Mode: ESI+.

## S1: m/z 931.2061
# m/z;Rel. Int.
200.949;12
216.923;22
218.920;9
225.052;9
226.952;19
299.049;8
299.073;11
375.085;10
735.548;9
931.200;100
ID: Reads as siloxane background ion. This scan alone may not settle the call. (p = 0.93). tR 9.0 min.

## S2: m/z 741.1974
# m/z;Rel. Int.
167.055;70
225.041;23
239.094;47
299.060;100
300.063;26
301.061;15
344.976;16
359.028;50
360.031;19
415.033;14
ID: Reads as siloxane background ion. (p = 0.95). tR 9.0 min.

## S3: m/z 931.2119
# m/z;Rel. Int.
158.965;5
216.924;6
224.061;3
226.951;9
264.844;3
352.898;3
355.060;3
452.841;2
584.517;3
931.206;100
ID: Reads as siloxane background ion. This scan alone may not settle the call. (p = 0.85). tR 9.1 min.

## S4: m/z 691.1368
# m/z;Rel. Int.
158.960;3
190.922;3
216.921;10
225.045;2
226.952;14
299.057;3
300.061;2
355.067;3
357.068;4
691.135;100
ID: Reads as inorganic or metal-containing ion. This scan alone may not settle the call. (p = 0.78). tR 9.2 min.

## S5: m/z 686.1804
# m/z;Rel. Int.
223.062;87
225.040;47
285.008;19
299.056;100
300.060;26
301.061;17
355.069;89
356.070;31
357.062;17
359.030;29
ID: Reads as siloxane background ion. (p = 0.95). tR 9.2 min.

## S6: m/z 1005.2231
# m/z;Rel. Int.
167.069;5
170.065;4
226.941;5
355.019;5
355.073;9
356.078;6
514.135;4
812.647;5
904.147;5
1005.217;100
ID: Reads as siloxane background ion. This scan alone may not settle the call. (p = 0.93). tR 9.2 min.

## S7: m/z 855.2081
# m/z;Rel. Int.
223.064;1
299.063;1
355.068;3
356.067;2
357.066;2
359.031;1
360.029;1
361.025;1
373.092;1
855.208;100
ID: Tentative composition C42H40NaO18+. This scan alone may not settle the call. (p = 0.63). tR 9.4 min.
Fragment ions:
855.208 precursor
355.068 C8H19O15+
299.063 C9H15O11+

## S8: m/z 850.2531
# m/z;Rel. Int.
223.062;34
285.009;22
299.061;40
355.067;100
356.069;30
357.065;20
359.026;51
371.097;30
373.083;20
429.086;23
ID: Reads as siloxane background ion. (p = 0.95). tR 9.4 min.

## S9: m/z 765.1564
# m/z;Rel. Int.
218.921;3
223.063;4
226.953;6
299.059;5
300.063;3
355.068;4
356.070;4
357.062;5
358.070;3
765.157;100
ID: Reads as siloxane background ion. This scan alone may not settle the call. (p = 0.93). tR 9.6 min.

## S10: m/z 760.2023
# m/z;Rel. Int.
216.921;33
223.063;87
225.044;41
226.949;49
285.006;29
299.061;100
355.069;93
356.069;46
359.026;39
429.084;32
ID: Reads as siloxane background ion. (p = 0.95). tR 9.6 min.

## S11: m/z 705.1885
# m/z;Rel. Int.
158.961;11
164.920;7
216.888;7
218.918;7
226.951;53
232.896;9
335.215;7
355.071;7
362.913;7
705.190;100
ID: Reads as siloxane background ion. This scan alone may not settle the call. (p = 0.93). tR 9.6 min.

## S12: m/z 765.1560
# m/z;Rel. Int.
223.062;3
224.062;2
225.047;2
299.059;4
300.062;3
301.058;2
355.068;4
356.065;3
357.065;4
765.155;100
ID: Reads as siloxane background ion. This scan alone may not settle the call. (p = 0.92). tR 9.6 min.

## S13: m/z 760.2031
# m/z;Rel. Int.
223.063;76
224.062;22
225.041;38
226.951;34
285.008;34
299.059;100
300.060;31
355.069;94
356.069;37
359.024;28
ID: Reads as siloxane background ion. (p = 0.95). tR 9.6 min.

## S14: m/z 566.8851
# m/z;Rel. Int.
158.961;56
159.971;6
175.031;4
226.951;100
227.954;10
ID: Reads as inorganic or metal-containing ion. (p = 0.80). tR 9.7 min.

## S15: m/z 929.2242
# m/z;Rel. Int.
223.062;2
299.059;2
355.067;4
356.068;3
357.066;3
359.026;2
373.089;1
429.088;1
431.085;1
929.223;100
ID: Reads as siloxane background ion. (p = 0.95). tR 9.8 min.

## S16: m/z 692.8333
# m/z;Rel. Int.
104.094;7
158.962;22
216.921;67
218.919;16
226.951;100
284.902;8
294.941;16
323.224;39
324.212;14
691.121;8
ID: Reads as inorganic or metal-containing ion. (p = 0.80). tR 9.8 min.

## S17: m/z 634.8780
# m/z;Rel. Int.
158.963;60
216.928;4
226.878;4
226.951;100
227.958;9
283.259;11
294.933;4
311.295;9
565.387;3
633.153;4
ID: Reads as inorganic or metal-containing ion. (p = 0.80). tR 10.1 min.

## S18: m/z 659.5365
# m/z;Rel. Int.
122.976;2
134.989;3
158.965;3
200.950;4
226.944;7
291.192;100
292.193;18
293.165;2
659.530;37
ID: Tentative composition C40H76KO4+. Another ion of the same compound would help confirm this. Much of the strong signal is not assigned to this ion. tR 10.1 min.

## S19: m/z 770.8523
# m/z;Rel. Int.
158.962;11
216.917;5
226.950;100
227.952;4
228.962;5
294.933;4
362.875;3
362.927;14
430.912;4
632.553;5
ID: Probably not a sample metabolite as such: salt cluster ion, C11H7O18F6Na10+. This scan alone may not settle the call. (p = 0.88). tR 10.2 min.

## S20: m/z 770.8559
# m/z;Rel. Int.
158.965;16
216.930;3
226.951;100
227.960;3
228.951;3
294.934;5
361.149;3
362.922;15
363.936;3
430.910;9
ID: Probably not a sample metabolite as such: salt cluster ion, C11H7O18F6Na10+. This scan alone may not settle the call. (p = 0.80). tR 10.2 min.

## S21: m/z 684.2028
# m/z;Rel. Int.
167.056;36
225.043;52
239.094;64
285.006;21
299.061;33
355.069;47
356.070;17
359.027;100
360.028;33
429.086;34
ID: Reads as siloxane background ion. (p = 0.95). tR 10.3 min.

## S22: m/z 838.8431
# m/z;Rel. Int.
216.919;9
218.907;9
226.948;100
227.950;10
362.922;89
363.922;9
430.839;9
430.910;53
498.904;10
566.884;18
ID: Probably not a sample metabolite as such: salt cluster ion, C12H8O20F6Na11+. (p = 0.89). tR 10.4 min.

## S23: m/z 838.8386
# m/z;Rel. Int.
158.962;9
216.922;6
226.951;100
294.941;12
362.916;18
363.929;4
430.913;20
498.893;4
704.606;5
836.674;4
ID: Probably not a sample metabolite as such: salt cluster ion, C12H8O20F6Na11+. (p = 0.89). tR 10.4 min.

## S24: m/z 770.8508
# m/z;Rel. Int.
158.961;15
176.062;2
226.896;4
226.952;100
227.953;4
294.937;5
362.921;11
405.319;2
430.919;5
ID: Probably not a sample metabolite as such: salt cluster ion, C11H7O18F6Na10+. (p = 0.90). tR 10.8 min.

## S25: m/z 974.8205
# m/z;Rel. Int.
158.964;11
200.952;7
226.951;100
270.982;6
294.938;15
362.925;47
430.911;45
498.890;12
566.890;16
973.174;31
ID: Tentative composition C63H108NO6+. This scan alone may not settle the call. Much of the strong signal is not assigned to this ion. tR 10.8 min.

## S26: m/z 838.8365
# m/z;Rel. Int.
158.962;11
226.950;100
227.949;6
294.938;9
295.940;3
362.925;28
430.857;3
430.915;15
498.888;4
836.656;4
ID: Probably not a sample metabolite as such: salt cluster ion, C12H8O20F6Na11+. (p = 0.89). tR 10.9 min.

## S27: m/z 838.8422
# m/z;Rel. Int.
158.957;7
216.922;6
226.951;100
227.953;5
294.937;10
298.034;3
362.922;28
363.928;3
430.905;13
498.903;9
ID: Probably not a sample metabolite as such: salt cluster ion, C12H8O20F6Na11+. (p = 0.89). tR 10.9 min.

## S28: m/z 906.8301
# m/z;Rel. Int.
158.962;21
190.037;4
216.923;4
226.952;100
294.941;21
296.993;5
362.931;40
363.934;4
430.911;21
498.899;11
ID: Probably not a sample metabolite as such: salt cluster ion, C13H13O26Na14+. This scan alone may not settle the call. (p = 0.83). tR 11.0 min.

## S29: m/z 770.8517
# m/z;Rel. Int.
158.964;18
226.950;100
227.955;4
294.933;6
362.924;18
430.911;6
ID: Probably not a sample metabolite as such: salt cluster ion, C11H7O18F6Na10+. This scan alone may not settle the call. (p = 0.88). tR 11.3 min.

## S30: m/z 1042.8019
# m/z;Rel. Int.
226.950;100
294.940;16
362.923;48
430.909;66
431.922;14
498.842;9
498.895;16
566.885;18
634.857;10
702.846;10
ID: Probably not a sample metabolite as such: salt cluster ion, C15H13O28F3Na15+. This scan alone may not settle the call. (p = 0.69). tR 11.4 min.

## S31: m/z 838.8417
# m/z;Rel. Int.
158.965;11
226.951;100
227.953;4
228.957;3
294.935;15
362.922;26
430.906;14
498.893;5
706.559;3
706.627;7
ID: Probably not a sample metabolite as such: salt cluster ion, C12H8O20F6Na11+. (p = 0.89). tR 11.5 min.

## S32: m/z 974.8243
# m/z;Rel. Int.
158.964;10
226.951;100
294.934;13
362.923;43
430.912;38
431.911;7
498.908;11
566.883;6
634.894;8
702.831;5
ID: Probably not a sample metabolite as such: salt cluster ion, C14H14O28Na15+. (p = 0.65). tR 11.5 min.

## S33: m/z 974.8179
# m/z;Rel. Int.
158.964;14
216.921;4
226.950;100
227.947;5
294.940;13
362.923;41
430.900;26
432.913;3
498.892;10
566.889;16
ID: Tentative composition C63H108NO6+. This scan alone may not settle the call. Much of the strong signal is not assigned to this ion. tR 11.5 min.

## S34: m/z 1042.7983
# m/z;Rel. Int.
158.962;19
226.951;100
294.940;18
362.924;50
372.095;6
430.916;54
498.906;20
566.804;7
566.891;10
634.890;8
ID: Probably not a sample metabolite as such: salt cluster ion, C15H13O28F3Na15+. (p = 0.95). tR 11.6 min.

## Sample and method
Source given for the study: animalia
MS platform: maXis
Preparation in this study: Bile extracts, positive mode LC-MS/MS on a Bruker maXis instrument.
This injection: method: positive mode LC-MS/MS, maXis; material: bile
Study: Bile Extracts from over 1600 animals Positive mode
